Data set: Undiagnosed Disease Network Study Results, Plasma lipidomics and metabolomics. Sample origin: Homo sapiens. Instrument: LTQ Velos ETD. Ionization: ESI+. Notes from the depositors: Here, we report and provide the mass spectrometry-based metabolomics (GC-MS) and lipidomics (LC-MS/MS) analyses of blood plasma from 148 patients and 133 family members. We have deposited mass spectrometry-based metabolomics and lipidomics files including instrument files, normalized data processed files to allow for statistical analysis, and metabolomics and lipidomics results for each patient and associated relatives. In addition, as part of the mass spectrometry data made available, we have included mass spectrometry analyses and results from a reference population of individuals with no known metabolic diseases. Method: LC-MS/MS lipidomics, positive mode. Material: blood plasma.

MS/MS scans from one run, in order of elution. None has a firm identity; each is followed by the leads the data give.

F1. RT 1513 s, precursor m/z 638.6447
major [>15%]: 266.285 [C18H36N+] / 283.264 [C18H35O2+] / 284.296 [C18H38NO+] / 311.295 [C20H39O2+] / 354.374 [C23H48NO+] / 620.636 [C41H82NO2+ (loss of H2O)] | minor [<15%]: 95.086 / 109.101 / 252.269 / 254.285 / 268.301 / 270.280 / 298.311 / 302.306 [C18H40NO2+] / 312.299 / 602.626 [C41H80NO+ (loss of 2 H2O)] / 621.639
ID: Probably Cer 41:0;O2, C41H83NO3, as [M+H]+. (p = 0.80)

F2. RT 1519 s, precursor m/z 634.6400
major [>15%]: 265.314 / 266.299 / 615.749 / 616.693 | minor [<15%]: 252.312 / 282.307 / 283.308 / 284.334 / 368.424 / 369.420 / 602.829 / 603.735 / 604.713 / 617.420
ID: Best ion formula, uncertain: C42H82NO2+. The selected precursor is its M+2 isotope peak.

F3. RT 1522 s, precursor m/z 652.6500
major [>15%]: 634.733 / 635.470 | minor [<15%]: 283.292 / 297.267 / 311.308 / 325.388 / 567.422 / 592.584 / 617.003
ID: Best ion formula, uncertain: C42H84NO3+. The selected precursor is its M+2 isotope peak.

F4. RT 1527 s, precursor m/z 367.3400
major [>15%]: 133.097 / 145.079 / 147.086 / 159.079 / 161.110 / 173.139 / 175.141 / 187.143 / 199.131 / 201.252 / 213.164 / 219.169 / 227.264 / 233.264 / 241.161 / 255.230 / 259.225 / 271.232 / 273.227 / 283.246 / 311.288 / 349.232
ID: By mass alone: 133.097 C5H13N2O2+. No confident formula. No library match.

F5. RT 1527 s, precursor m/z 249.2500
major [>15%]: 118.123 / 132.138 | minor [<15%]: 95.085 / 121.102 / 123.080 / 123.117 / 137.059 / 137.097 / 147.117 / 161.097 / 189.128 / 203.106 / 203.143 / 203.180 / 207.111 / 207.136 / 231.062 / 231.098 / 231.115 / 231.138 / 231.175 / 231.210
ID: No confident formula. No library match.

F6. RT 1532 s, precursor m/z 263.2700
major [>15%]: 132.138 [C7H18NO+] | minor [<15%]: 104.992 / 146.154 / 245.226
ID: Best ion formula, uncertain: C14H35N2O2+. (p = 0.74)

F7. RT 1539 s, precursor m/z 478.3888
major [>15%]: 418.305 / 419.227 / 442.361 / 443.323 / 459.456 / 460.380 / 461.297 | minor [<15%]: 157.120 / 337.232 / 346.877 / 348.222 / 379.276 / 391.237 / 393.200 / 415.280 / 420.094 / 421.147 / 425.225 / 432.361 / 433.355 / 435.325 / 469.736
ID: Best ion formula, uncertain: C29H52NO4+.

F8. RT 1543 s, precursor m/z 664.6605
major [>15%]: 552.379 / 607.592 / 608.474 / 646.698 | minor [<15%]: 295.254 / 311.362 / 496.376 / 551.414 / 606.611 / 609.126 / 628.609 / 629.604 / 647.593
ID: Best ion formula, uncertain: C43H86NO3+. This scan alone may not settle the call. Some main peaks are unassigned, so the spectrum may be mixed.

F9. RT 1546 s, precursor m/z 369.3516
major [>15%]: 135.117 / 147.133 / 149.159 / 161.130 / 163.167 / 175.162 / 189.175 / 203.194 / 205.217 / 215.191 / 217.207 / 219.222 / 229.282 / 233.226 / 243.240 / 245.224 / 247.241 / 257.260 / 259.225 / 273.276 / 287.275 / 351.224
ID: The ion is C27H45+. This scan alone may not settle the call. Some main peaks are unassigned, so the spectrum may be mixed.

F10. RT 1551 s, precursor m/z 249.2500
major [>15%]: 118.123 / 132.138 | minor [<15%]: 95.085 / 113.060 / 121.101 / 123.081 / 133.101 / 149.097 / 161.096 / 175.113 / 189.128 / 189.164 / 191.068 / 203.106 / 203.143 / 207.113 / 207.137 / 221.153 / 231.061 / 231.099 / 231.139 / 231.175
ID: No confident formula. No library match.

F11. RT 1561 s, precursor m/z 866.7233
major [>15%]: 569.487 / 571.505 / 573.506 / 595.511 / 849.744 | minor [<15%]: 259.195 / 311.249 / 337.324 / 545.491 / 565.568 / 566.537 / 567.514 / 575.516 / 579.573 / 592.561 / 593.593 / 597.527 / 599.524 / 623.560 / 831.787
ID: Best ion formula, uncertain: C55H96NO6+. Some main peaks are unassigned, so the spectrum may be mixed.

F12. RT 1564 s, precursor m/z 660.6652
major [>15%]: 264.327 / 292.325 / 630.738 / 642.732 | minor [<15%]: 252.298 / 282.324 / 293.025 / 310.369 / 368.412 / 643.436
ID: The ion is C44H86NO2+. This scan alone may not settle the call. Some main peaks are unassigned, so the spectrum may be mixed.

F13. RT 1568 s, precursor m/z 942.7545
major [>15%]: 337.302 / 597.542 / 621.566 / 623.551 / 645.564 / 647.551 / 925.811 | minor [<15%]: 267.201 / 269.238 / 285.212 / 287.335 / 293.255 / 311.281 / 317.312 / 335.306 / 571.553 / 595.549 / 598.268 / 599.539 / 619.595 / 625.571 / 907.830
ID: The ion is C61H100NO6+.

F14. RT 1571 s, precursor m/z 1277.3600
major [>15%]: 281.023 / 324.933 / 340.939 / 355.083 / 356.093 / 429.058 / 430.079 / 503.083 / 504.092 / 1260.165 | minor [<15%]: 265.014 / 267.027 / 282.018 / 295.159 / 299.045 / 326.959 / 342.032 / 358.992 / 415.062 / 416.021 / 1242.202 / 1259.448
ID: Reads as siloxane background ion. This scan alone may not settle the call. (p = 0.93)

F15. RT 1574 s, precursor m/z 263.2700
major [>15%]: 132.138 [C7H18NO+] | minor [<15%]: 104.992 / 146.154 / 245.227
ID: Best ion formula, uncertain: C14H35N2O2+. (p = 0.74)
